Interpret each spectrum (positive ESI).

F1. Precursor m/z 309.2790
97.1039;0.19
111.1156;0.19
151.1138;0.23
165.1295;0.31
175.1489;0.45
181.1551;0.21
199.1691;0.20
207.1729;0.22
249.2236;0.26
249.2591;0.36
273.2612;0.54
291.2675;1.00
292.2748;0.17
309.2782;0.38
Ion formula C20H37O2+; adduct and structure open. Estimated probability 0.99. RT 8.0 min.
Assigned peaks: 111.1156 C8H15+ (C12H22O2 lost) | 199.1691 C12H23O2+ (C8H14 lost) | 207.1729 C14H23O+ (C6H14O lost) | 249.2591 C18H33+ (C2H4O2 lost) | 291.2675 C20H35O+ (H2O lost) | 309.2782 precursor

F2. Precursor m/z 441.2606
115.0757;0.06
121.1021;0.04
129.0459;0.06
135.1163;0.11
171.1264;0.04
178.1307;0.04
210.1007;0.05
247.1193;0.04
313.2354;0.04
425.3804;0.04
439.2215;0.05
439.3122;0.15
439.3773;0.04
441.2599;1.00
Best ion formula, uncertain: C27H37O5+. This scan alone may not settle the call. RT 8.0 min.

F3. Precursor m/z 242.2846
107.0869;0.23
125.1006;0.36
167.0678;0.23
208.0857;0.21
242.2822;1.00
Best ion formula, uncertain: C16H36N+. RT 8.0 min.

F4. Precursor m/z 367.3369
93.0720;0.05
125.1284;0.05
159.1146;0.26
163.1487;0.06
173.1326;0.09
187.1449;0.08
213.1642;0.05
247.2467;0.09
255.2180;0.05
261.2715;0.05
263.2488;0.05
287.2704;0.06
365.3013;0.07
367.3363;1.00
Ion formula C27H43+; adduct and structure open. This scan alone may not settle the call. RT 8.0 min.

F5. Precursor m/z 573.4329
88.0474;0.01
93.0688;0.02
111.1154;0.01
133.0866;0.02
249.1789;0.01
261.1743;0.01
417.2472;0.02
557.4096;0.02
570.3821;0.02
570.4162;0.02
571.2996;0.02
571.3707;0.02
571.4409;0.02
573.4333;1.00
Best ion formula, uncertain: C30H62NaO8+. Another ion of the same compound would help confirm this. RT 8.0 min.

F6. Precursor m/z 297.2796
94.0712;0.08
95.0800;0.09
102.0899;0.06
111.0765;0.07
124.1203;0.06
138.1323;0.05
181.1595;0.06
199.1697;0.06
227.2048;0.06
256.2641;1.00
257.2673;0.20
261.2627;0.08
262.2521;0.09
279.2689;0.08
Best ion formula, uncertain: C19H37O2+. Much of the strong signal is not assigned to this ion. RT 8.0 min.

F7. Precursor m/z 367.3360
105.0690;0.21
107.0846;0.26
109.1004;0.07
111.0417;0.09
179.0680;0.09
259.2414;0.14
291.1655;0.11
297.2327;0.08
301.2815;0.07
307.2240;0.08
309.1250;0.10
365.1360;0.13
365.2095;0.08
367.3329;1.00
Ion formula C27H43+; adduct and structure open. This scan alone may not settle the call. RT 8.0 min.

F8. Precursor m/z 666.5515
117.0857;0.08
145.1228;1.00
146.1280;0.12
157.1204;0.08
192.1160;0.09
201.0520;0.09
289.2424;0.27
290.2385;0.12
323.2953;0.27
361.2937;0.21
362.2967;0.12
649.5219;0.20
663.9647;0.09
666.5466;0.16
Ion C36H76NO9+, likely [M+NH4]+ of C36H72O9; structure open. This scan alone may not settle the call. Estimated probability 0.78. RT 8.0 min.
Chance of each structure for C36H72O9 [M+NH4]+: 34% 1,6,11,16,21,26,31,36,41-nonaoxacyclopentatetracontane, C1CCOCCCCOCCCCOCCCCOCCCCOCCCCOCCCCOCCCCOCCCCOC1 | 66% not listed
Assigned peaks: 145.1228 C8H17O2+ | 323.2953 C21H39O2+ | 361.2937 C20H41O5+ | 649.5219 C36H73O9+ (NH3 lost) | 666.5466 precursor

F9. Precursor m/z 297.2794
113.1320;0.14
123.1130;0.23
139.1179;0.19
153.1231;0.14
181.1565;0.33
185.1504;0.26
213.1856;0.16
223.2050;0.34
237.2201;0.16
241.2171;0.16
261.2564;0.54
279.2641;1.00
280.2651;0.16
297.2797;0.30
Best ion formula, uncertain: C19H37O2+. Much of the strong signal is not assigned to this ion. RT 8.0 min.

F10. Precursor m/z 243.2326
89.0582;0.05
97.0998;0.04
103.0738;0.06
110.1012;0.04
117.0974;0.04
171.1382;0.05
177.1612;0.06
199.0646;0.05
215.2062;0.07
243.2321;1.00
Best ion formula, uncertain: C15H31O2+. RT 8.0 min.

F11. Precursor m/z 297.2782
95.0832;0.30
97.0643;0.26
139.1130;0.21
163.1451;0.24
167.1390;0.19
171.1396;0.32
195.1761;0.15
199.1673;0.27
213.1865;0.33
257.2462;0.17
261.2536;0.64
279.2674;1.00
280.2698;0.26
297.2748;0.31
Ion formula C19H37O2+; adduct and structure open. RT 8.0 min.

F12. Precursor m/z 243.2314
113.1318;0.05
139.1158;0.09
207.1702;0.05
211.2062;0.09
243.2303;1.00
Ion C15H31O2+, likely [M+H]+ of C15H30O2; structure open. RT 8.0 min.

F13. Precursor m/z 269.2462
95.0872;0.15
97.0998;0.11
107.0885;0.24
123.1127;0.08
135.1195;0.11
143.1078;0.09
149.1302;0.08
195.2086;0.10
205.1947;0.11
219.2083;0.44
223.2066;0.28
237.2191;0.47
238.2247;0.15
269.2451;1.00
Ion formula C17H33O2+; adduct and structure open. This scan alone may not settle the call. RT 8.1 min.

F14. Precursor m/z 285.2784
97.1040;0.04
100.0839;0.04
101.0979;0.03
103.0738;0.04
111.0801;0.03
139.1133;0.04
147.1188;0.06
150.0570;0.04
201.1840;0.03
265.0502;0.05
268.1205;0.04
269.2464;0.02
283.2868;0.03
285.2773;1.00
Best ion formula, uncertain: C18H37O2+. RT 8.2 min.

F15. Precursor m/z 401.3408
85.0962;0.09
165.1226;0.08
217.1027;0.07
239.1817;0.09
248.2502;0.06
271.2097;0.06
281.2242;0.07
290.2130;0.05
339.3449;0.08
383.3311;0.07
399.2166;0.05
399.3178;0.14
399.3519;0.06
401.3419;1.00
Best ion formula, uncertain: C27H45O2+. RT 8.2 min.

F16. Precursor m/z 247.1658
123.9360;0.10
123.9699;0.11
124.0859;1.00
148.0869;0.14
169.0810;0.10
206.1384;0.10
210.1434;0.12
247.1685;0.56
Best ion formula, uncertain: C12H19N6+. This scan alone may not settle the call. Estimated probability 0.89. RT 8.2 min.
Assigned peaks: 124.0859 C6H10N3+ (C6H9N3 lost) | 148.0869 C8H10N3+ (C4H9N3 lost) | 206.1384 C10H16N5+ (C2H3N lost) | 247.1685 precursor

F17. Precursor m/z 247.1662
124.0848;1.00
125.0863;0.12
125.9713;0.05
Best ion formula, uncertain: C14H24NaO2+. Estimated probability 0.60. RT 8.2 min.

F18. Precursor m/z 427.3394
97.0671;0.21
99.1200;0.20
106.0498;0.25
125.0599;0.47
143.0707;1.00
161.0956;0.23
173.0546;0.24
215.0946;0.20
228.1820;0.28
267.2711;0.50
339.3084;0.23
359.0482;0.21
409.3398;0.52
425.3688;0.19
Best ion formula, uncertain: C25H47O5+. This scan alone may not settle the call. RT 8.3 min.

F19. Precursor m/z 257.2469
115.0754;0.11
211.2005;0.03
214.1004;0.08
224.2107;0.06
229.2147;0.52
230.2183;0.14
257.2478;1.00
[M+H]+ of C16H32O2; a weak lead is Ethyl myristate, CCCCCCCCCCCCCC(=O)OCC or something close to it. Likely class: Fatty Acyls. Estimated probability 0.61. RT 8.3 min.
Chance of each structure for C16H32O2 [M+H]+: 61% Ethyl myristate, CCCCCCCCCCCCCC(=O)OCC | 39% not listed
Assigned peaks: 115.0754 C6H11O2+ (C10H22 lost) | 229.2147 C14H29O2+ (C2H4 lost) | 257.2478 precursor

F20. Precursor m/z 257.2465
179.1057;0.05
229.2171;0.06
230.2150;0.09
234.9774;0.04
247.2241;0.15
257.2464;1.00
Ion formula C16H33O2+; adduct and structure open. RT 8.3 min.

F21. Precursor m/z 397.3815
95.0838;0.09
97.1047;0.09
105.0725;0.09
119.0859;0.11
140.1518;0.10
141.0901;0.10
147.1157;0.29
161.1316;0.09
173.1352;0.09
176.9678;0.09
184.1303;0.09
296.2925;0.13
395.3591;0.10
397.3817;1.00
Ion formula C29H49+; adduct and structure open. This scan alone may not settle the call. RT 8.3 min.

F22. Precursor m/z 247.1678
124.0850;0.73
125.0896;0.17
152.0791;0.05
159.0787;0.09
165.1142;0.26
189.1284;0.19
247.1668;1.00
Ion formula C12H19N6+; adduct and structure open. This scan alone may not settle the call. RT 8.3 min.

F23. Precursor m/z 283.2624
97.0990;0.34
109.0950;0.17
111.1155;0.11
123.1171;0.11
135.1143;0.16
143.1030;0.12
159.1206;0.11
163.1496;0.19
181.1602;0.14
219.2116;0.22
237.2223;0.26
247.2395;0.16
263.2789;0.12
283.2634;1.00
Ion formula C18H35O2+; adduct and structure open. RT 8.3 min.

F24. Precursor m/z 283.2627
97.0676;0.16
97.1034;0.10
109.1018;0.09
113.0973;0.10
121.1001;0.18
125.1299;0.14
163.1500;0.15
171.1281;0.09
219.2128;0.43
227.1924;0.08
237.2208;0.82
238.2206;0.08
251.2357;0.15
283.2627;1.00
Ion formula C18H35O2+; adduct and structure open. This scan alone may not settle the call. RT 8.4 min.

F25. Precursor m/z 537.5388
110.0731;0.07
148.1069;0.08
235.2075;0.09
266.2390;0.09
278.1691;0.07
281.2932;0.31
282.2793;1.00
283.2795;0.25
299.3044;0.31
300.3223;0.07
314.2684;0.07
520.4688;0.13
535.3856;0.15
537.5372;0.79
Ion C34H69N2O2+, likely [M+H]+ of C34H68N2O2; structure open. This scan alone may not settle the call. Estimated probability 0.77. RT 8.4 min.
Chance of each structure for C34H68N2O2 [M+H]+: 21% N-[2-(hexadecanoylamino)ethyl]hexadecanamide, CCCCCCCCCCCCCCCC(=O)NCCNC(=O)CCCCCCCCCCCCCCC | 3% 2-hexyl-N-[2-(2-hexyldecanoylamino)ethyl]decanamide, CCCCCCCCC(CCCCCC)C(=O)NCCNC(=O)C(CCCCCC)CCCCCCCC | 76% not listed
Assigned peaks: 281.2932 C18H37N2+ | 282.2793 C18H36NO+ | 299.3044 C18H39N2O+ | 537.5372 precursor

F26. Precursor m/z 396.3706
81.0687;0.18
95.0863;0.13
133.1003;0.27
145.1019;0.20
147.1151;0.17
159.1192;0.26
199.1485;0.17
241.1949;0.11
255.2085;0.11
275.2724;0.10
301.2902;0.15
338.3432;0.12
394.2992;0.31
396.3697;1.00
Small ions: 145.1019 C11H13+, 95.0863 C7H11+. Formula: undetermined. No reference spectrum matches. RT 8.5 min.

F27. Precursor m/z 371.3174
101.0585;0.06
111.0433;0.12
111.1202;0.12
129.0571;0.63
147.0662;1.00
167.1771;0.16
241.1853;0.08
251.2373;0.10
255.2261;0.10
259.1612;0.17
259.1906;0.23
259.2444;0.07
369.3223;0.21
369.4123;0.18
Ion formula C22H43O4+; adduct and structure open. This scan alone may not settle the call. RT 8.5 min.

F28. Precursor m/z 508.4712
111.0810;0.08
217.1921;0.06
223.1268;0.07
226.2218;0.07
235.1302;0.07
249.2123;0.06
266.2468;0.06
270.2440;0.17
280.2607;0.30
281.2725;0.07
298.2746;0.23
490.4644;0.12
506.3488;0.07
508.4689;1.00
Best ion formula, uncertain: C32H62NO3+. RT 8.5 min.

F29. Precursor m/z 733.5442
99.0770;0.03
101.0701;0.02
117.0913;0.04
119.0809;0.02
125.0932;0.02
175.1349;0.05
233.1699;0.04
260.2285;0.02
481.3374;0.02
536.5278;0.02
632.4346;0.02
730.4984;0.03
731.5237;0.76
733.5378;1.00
Best ion formula, uncertain: C38H78NaO11+. Another ion of the same compound would help confirm this. RT 8.5 min.

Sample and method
Species: Homo sapiens
Acquired on: maXis
Preparation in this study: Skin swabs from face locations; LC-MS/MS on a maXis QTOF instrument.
Material: facial skin swab
Treatment: Colgate facial cleanser
Time: day 14, 0 hours after use
Title: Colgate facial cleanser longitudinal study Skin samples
